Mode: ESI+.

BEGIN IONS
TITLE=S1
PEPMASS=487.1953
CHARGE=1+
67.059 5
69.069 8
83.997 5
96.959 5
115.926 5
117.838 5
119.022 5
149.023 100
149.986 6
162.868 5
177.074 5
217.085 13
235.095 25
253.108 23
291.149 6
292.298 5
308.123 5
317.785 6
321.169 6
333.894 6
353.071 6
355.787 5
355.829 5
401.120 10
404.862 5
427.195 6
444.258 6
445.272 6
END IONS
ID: The ion is C26H31O9+. A better scan would help confirm this. Estimated probability 0.92. Observed at 17.4 min.
Peak assignments: 69.069 = C5H9+; 149.023 = C8H5O3+; 217.085 = C13H13O3+; 235.095 = C13H15O4+; 321.169 = C18H25O5+

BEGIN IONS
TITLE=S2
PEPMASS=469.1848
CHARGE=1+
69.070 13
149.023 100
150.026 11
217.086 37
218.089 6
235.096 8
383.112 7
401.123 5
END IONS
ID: Ion formula probably C26H29O8+. Estimated probability 0.58. Observed at 17.4 min.
Peak assignments: 69.070 = C5H9+; 149.023 = C8H5O3+; 217.086 = C13H13O3+; 235.096 = C13H15O4+; 383.112 = C21H19O7+ (C5H10O lost); 401.123 = C21H21O8+ (C5H8 lost)

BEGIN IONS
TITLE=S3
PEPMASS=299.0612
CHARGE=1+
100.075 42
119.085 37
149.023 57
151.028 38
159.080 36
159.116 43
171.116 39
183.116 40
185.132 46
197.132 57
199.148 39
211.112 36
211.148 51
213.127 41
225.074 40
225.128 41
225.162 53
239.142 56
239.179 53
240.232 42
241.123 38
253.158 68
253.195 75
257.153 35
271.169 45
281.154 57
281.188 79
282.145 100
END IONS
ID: No confident formula. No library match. Observed at 17.4 min.

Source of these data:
Source given for the study: environmental samples
MS platform: Q Exactive
Study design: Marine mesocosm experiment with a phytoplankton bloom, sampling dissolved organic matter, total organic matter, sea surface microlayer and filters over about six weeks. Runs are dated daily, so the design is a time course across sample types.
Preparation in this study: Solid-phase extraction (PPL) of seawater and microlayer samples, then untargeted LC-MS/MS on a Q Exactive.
Sample: extract: solid-phase extraction (PPL); setting: seaspray mesocosm; material: dissolved organic matter
Data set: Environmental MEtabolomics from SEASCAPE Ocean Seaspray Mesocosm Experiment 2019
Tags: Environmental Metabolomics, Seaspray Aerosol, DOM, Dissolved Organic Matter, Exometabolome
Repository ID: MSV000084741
